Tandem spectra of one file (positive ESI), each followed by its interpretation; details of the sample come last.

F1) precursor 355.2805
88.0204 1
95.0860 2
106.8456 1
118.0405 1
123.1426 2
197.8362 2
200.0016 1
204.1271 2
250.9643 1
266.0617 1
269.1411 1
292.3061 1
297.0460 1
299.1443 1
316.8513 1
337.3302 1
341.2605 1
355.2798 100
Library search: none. No confident formula. It comes off at 9.8 min. Collision energy 15.

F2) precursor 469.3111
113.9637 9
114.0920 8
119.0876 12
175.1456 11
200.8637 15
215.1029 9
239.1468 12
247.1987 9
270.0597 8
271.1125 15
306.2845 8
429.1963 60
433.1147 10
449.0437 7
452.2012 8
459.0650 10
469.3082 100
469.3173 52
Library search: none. No confident formula. It comes off at 9.8 min. Collision energy 15.

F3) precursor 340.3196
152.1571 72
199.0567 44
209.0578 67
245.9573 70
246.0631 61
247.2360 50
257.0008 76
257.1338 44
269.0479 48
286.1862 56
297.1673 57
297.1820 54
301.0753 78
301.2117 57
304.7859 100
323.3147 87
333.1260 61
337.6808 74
Ion formula probably C21H42NO2+. Some main peaks are unassigned, so the spectrum may be mixed. It comes off at 9.8 min. Collision energy 15.

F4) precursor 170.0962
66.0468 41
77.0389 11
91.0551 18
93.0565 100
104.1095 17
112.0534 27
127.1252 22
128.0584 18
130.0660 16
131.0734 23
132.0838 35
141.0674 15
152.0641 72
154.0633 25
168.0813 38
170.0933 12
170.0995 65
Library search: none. No confident formula. It comes off at 9.9 min. Collision energy 15.

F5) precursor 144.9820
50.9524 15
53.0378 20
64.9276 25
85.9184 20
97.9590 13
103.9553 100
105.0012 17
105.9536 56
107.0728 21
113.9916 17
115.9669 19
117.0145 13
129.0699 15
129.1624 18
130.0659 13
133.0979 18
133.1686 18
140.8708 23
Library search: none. No confident formula. It comes off at 9.9 min. Collision energy 15.

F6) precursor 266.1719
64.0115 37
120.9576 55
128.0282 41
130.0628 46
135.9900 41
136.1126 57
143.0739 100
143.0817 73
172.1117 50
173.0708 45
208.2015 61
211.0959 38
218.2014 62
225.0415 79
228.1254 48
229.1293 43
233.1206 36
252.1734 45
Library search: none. No confident formula. It comes off at 10.0 min. Collision energy 15.

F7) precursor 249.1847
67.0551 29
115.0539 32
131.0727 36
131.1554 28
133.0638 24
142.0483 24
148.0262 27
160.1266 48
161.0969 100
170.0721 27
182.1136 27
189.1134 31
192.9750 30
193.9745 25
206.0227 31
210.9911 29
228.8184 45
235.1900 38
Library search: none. No confident formula. It comes off at 10.3 min. Collision energy 15.

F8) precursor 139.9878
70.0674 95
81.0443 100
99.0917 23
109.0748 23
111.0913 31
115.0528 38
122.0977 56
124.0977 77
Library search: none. No confident formula. It comes off at 10.3 min. Collision energy 15.

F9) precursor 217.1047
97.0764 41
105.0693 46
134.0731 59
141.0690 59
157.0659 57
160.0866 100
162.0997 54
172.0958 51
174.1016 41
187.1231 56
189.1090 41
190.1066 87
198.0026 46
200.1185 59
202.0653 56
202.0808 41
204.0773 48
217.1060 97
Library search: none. No confident formula. It comes off at 10.4 min. Collision energy 15.

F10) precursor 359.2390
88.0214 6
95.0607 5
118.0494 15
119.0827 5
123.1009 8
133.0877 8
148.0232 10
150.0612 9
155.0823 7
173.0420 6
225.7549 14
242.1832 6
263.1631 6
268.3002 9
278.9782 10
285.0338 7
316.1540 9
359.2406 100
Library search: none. No confident formula. It comes off at 10.5 min. Collision energy 15.

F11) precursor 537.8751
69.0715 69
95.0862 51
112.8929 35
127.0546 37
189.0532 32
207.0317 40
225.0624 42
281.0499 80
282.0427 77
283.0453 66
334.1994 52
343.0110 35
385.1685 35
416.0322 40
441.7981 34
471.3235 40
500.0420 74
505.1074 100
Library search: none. No confident formula. The spectrum may be mixed. It comes off at 10.6 min. Collision energy 15.

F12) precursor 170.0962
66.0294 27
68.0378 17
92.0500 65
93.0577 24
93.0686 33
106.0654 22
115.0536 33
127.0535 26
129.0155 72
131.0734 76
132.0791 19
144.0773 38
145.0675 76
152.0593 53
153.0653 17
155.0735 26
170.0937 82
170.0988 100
Composition C12H12N+; not identified further. A better scan would help confirm this. It comes off at 10.9 min. Collision energy 15.

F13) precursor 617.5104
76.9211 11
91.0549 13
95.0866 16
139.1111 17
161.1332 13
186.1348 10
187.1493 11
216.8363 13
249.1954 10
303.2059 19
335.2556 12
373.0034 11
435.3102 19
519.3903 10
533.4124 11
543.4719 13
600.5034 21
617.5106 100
Ion formula probably C39H69O5+. It comes off at 11.0 min. Collision energy 15.

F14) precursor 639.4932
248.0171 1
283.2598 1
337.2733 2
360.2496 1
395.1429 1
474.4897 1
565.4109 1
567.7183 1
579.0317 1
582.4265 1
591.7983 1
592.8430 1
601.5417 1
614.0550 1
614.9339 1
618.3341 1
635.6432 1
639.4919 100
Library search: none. No confident formula. It comes off at 11.4 min. Collision energy 15.

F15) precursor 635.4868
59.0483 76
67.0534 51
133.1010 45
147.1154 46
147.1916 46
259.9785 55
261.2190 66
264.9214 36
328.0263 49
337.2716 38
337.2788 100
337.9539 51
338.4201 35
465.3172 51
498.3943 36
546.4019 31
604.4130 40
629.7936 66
Likely multiply charged ion. This ion alone may not settle the call. The spectrum may be mixed. It comes off at 11.8 min. Collision energy 15.

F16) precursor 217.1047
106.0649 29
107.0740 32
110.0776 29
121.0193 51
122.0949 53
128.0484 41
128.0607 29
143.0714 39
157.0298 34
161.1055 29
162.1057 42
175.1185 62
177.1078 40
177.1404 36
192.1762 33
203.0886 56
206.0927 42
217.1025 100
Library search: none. No confident formula. It comes off at 11.8 min. Collision energy 15.

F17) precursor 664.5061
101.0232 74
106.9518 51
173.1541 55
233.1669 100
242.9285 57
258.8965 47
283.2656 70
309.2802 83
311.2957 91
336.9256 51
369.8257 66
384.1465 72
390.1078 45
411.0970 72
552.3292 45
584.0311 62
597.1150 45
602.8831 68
Likely multiply charged ion. This ion alone may not settle the call. The spectrum may be mixed. It comes off at 12.2 min. Collision energy 15.

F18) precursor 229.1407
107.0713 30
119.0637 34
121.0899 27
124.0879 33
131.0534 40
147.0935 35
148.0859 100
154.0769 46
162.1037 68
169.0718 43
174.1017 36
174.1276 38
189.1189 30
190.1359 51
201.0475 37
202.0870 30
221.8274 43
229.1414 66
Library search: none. No confident formula. It comes off at 12.2 min. Collision energy 15.

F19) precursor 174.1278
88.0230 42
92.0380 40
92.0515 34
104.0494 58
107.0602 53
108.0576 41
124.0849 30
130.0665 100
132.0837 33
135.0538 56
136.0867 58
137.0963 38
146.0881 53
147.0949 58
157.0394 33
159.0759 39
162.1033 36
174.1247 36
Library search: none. No confident formula. The spectrum may be mixed. It comes off at 12.8 min. Collision energy 15.

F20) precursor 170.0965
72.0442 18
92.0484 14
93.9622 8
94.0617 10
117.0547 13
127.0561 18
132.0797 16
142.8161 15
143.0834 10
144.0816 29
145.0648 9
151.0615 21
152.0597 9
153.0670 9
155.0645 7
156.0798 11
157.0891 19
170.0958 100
Composition C12H12N+; not identified further. A better scan would help confirm this. It comes off at 12.8 min. Collision energy 15.

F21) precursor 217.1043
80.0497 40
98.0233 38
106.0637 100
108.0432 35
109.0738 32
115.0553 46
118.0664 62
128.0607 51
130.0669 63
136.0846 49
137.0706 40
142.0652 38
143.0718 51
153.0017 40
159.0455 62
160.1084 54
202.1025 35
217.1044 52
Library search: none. No confident formula. The spectrum may be mixed. It comes off at 12.8 min. Collision energy 15.

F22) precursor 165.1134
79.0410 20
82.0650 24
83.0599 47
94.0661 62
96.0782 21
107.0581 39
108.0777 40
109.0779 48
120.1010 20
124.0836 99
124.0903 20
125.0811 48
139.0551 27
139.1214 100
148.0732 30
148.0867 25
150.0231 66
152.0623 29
Ion formula probably C8H13N4+. Some main peaks are unassigned, so the spectrum may be mixed. The spectrum may be mixed. It comes off at 13.2 min. Collision energy 15.

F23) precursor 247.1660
55.0698 13
91.0561 5
108.0810 9 C7H10N+
117.0715 4
124.0873 100 C6H10N3+
125.0954 8
137.1014 6
146.0828 5
148.0888 10
151.9409 10
162.1003 5
188.1181 10 C11H14N3+ (loss of CH5N3)
189.1101 5
200.1281 6
204.0833 6
207.0299 5
209.0727 5
228.2328 7
Ion formula probably C12H19N6+. The call may need more than this one scan. It comes off at 13.3 min. Collision energy 15.

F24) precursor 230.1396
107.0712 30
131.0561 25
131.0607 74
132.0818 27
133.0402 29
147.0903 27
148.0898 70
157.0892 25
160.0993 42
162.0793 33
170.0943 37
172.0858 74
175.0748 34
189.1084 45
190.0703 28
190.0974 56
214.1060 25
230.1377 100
Ion formula probably C12H16N5+. The call may need more than this one scan. Some main peaks are unassigned, so the spectrum may be mixed. It comes off at 13.3 min. Collision energy 15.

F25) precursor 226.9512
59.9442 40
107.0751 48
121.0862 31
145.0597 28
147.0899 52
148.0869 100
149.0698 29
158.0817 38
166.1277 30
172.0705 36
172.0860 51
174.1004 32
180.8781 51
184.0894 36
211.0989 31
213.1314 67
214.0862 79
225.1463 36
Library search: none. No confident formula. It comes off at 13.4 min. Collision energy 15.

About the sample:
Acquired on: Waters SYNAPT G2-S
